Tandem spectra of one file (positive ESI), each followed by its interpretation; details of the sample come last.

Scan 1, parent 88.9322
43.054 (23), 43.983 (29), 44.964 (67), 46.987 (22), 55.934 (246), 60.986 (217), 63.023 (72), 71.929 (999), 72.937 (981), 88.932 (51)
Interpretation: Reads as inorganic or metal-containing ion.

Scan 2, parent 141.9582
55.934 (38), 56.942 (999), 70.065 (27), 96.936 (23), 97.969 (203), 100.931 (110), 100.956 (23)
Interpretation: Reads as inorganic or metal-containing ion.

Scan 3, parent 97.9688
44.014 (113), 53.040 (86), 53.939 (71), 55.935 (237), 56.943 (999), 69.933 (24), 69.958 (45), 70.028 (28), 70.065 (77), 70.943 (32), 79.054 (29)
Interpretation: Reads as inorganic or metal-containing ion.

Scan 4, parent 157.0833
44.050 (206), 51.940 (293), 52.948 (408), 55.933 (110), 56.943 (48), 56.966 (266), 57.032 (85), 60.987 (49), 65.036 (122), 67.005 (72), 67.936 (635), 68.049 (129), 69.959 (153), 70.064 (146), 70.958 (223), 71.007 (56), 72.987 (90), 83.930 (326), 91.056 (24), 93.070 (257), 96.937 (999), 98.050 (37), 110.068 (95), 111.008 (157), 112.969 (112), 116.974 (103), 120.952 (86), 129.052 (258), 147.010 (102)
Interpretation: Neutral losses: C2H4 to 129.052.

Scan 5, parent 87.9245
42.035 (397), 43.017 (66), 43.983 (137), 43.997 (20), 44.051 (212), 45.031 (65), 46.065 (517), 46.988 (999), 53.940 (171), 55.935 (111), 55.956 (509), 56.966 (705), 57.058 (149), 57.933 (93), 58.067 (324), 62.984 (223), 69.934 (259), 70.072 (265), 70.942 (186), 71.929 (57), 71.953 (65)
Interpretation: Not annotated.

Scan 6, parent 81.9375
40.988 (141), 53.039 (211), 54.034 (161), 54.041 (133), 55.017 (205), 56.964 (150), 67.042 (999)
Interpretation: Unknown.

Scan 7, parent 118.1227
42.035 (27), 44.050 (446, C2H6N+), 45.034 (220, C2H5O+), 55.054 (43, C4H7+), 57.942 (24), 58.065 (966, C3H8N+), 59.073 (999), 59.930 (28), 62.982 (27), 67.935 (48), 68.940 (48), 71.927 (29), 72.081 (444, C4H10N+), 72.937 (310), 73.938 (46), 73.990 (34), 74.096 (75, C4H12N+), 76.932 (23), 89.937 (94), 90.041 (28), 91.054 (185), 100.112 (336, C6H14N+), 118.122 (124, C6H16NO+ precursor)
Interpretation: [M+H]+ of C6H15NO, probably N,N-Diethylethanolamine, CCN(CC)CCO.
Chance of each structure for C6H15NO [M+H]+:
- 0.78 N,N-Diethylethanolamine, CCN(CC)CCO
- 0.22 other

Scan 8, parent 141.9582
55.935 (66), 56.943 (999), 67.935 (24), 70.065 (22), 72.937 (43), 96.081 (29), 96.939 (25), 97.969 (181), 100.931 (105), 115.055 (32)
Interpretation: Reads as inorganic or metal-containing ion.

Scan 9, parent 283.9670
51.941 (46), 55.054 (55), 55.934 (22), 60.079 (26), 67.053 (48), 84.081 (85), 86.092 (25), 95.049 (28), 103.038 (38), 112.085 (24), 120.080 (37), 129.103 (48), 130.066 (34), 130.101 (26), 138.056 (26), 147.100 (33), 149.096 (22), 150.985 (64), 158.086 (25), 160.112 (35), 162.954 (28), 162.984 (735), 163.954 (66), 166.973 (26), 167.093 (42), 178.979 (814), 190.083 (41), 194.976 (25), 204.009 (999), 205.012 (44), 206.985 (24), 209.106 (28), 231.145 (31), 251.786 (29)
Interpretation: Likely iron adduct ion: FeC9H10NO4S+.

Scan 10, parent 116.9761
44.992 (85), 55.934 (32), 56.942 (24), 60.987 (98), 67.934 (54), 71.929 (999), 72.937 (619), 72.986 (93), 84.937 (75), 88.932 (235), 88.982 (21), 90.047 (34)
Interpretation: Reads as inorganic or metal-containing ion.

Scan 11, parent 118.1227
42.034 (65, C2H4N+), 44.050 (413, C2H6N+), 45.034 (227, C2H5O+), 46.066 (50), 55.056 (51), 58.066 (814, C3H8N+), 59.074 (999), 62.982 (27), 67.936 (61), 70.067 (49), 71.930 (65), 72.046 (38), 72.081 (457, C4H10N+), 72.937 (193), 73.937 (45), 74.096 (187, C4H12N+), 85.936 (27), 89.933 (70), 91.054 (189), 100.112 (466, C6H14N+), 102.054 (33), 118.122 (258, C6H16NO+ precursor)
Interpretation: [M+H]+ of C6H15NO; best candidate, uncertain: N,N-Diethylethanolamine, CCN(CC)CCO. The call may need more than this one scan.
Chance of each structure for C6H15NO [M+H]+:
- 0.55 N,N-Diethylethanolamine, CCN(CC)CCO
- 0.45 other

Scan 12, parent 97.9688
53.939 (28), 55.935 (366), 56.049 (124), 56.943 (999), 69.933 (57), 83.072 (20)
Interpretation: Reads as inorganic or metal-containing ion.

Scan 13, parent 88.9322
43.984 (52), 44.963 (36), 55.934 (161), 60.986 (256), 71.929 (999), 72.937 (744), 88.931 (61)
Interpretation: Reads as inorganic or metal-containing ion.

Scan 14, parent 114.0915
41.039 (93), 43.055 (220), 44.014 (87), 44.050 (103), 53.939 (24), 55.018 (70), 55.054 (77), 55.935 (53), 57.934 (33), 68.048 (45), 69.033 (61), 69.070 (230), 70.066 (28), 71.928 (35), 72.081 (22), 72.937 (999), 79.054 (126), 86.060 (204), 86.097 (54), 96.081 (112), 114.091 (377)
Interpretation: C6H11NO, seen as [M+H]+; assigned to Caprolactam, OC1=NCCCCC1.

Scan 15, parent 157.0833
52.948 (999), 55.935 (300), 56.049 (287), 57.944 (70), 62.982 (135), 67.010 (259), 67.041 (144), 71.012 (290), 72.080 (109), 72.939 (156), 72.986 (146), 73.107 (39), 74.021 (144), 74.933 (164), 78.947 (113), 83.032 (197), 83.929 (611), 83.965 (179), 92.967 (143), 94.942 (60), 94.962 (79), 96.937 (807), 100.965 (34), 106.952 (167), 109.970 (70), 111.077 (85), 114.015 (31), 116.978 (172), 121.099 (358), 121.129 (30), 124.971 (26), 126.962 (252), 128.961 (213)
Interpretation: Unknown.

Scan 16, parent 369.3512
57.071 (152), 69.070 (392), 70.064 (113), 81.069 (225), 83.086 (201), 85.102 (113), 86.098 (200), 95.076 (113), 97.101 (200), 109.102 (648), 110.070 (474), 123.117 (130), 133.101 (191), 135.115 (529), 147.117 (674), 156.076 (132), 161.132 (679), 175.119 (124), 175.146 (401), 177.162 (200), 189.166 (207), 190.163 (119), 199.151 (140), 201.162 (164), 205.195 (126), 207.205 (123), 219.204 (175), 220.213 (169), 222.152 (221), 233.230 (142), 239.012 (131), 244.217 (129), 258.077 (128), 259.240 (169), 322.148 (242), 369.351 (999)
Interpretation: Low-mass fragments fit 161.132 C12H17+, 133.101 C10H13+, 97.101 C7H13+, 83.086 C6H11+, 81.069 C6H9+, 69.070 C5H9+.

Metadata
Sample origin: Homo sapiens
Acquired on: 6545 Q-TOF LC/MS
Title: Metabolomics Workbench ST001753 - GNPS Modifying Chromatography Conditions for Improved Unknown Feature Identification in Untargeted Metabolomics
Keywords: GNPS
